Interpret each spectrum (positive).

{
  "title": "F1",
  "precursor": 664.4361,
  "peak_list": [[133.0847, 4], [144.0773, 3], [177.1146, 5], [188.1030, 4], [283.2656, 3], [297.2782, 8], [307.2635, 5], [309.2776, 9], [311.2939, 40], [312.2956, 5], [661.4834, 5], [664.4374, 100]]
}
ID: Tentative formulas, best first: C44H58NO4+ (score 0.16, explains 84%). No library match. Retention time: 650 s.

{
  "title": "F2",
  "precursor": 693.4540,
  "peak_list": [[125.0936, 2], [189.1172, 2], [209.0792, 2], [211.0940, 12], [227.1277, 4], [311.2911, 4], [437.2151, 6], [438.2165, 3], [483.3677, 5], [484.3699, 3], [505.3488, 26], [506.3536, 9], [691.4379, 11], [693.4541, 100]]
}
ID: Tentative composition C37H66NaO10+. Retention time: 655 s.

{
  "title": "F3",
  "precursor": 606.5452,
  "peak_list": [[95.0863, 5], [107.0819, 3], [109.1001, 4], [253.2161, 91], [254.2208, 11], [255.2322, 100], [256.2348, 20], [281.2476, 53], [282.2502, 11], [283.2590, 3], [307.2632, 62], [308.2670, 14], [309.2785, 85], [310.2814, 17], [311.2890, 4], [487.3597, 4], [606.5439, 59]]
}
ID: Fragment formulas: 309.2785 C20H37O2+, 307.2632 C20H35O2+, 281.2476 C18H33O2+, 255.2322 C16H31O2+, 253.2161 C16H29O2+, 95.0863 C7H11+. Tentative composition C38H72NO4+. Retention time: 656 s.
Candidates for C38H72NO4 [M]+, with the chance of each: CCCCCC=CCC=CCCCCCCCC(=O)OCC[N+](C)(C)CCOC(=O)CCCCCCCCCCCCC (in silico), p=21%; not listed, p=79%

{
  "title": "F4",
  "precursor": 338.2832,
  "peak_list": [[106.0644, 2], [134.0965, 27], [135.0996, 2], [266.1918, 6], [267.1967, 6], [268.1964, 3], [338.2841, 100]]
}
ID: Fragments: 266.1918 C19H24N+, 134.0965 C9H12N+, 106.0644 C7H8N+. Likely CC(C)(C)CC(C)(C)c1ccc(Nc2ccc(C(C)(C)C)cc2)cc1 (C24H35N, [M+H]+). Likely class: Benzene and substituted derivatives. Retention time: 660 s.
Candidates for C24H35N [M+H]+, with the chance of each: CC(C)(C)CC(C)(C)c1ccc(Nc2ccc(C(C)(C)C)cc2)cc1, p=75%; not listed, p=25%

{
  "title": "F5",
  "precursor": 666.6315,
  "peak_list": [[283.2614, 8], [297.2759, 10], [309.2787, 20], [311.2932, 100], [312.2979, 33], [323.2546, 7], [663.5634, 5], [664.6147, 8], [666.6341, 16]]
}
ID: Fragments: 309.2787 C20H37O2+, 297.2759 C19H37O2+. Tentative composition C42H84NO4+. Retention time: 662 s.
Candidates for C42H84NO4 [M]+, with the chance of each: dimethylbis[2-(octadecanoyloxy)ethyl]azanium, CCCCCCCCCCCCCCCCCC(=O)OCC[N+](C)(C)CCOC(=O)CCCCCCCCCCCCCCCCC, p=30%; not listed, p=70%

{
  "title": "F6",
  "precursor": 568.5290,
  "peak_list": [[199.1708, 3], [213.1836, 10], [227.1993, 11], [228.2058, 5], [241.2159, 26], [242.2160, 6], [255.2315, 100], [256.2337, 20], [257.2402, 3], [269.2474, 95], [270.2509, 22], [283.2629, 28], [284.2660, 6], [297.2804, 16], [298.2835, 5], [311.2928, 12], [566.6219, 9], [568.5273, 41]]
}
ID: Tentative composition C35H70NO4+. Retention time: 664 s.

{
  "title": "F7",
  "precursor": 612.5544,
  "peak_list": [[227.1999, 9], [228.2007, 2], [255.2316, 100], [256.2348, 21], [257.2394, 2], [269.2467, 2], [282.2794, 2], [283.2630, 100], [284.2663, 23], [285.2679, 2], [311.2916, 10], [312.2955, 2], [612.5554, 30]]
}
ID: Formula: undetermined. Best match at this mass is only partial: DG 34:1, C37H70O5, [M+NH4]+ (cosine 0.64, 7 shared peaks). Retention time: 666 s.

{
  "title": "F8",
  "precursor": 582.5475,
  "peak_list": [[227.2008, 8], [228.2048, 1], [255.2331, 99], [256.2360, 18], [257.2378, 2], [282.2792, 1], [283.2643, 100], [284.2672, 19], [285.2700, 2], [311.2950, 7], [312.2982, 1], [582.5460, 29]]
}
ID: Main product ions: 283.2643 C18H35O2+, 255.2331 C16H31O2+, 227.2008 C14H27O2+. Tentative composition C36H72NO4+. Likely class: Fatty Acyls. Retention time: 670 s.

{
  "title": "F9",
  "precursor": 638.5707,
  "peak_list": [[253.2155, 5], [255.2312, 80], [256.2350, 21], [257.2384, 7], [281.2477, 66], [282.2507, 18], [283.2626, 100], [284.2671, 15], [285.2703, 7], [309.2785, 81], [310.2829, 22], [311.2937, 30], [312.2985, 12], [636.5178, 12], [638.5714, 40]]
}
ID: Likely formula C39H76NO5 ([M]+, ion C39H76NO5+). Retention time: 670 s.
Candidates for C39H76NO5 [M]+, with the chance of each: CCCCCCCCC=CCCCCCCCC(=O)OCC[N+](C)(CCO)CCOC(=O)CCCCCCCCCCCCC (in silico), p=15%; not listed, p=85%

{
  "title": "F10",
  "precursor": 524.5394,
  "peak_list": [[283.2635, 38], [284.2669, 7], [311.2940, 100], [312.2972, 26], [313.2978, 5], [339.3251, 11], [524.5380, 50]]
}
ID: Tentative formulas, best first: C34H70NO2+ (score 0.42, explains 74%). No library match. Retention time: 670 s.

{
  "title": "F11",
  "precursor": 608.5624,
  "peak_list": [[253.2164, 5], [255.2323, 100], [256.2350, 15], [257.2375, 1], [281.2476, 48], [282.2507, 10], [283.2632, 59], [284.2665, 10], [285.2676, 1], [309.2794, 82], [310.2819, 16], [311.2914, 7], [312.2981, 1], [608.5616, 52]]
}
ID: Fragment formulas: 309.2794 C20H37O2+, 283.2632 C18H35O2+, 281.2476 C18H33O2+, 255.2323 C16H31O2+. Tentative composition C38H74NO4+. Retention time: 674 s.
Candidates for C38H74NO4 [M]+, with the chance of each: CCCCCCCCC=CCCCCCCCC(=O)OCC[N+](C)(C)CCOC(=O)CCCCCCCCCCCCC (in silico), p=20%; not listed, p=80%

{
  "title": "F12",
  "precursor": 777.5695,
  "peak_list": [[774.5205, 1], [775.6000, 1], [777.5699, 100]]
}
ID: Ion formula C40H82NaO12+; adduct and structure open. This ion alone may not settle the call. Retention time: 674 s.

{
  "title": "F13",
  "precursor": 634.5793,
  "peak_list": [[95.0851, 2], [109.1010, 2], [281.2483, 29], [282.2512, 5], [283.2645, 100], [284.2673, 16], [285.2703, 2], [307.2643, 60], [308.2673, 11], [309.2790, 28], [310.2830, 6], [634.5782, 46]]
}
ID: Main product ions: 307.2643 C20H35O2+, 283.2645 C18H35O2+. Likely formula C40H76NO4 ([M]+, ion C40H76NO4+). Retention time: 679 s.
Candidates for C40H76NO4 [M]+, with the chance of each: CCCCCC=CCC=CCCCCCCCC(=O)OCC[N+](C)(C)CCOC(=O)CCCCCCCCCCCCCCC (in silico), p=20%; not listed, p=80%

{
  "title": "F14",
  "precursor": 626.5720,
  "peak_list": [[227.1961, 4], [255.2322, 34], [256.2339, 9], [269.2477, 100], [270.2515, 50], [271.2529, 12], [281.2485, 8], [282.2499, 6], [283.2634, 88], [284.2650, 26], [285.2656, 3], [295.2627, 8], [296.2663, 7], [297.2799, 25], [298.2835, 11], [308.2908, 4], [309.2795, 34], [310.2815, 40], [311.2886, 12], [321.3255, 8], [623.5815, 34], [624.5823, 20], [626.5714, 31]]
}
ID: Tentative composition C38H76NO5+. This ion alone may not settle the call. Retention time: 680 s.

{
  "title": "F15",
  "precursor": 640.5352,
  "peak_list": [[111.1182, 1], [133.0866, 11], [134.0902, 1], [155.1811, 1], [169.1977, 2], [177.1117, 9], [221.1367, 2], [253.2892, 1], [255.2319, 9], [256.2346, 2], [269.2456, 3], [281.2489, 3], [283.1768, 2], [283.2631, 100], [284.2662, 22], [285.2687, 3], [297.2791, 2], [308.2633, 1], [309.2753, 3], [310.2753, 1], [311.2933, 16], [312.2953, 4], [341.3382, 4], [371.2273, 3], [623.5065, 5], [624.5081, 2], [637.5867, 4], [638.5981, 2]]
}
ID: Likely formula C34H70O9 ([M+NH4]+, ion C34H74NO9+). A better scan would help confirm this. Retention time: 681 s.
Candidates for C34H70O9 [M+NH4]+, with the chance of each: CCCCCCCCCCCCCCCCCCOCCOCCOCCOCCOCCOCCOCCOCCO, p=37%; not listed, p=63%

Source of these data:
Species named by the depositors: Homo sapiens
MS platform: maXis
Sample: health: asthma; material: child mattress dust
Project: Mattress Dust
Tags: asthma
MassIVE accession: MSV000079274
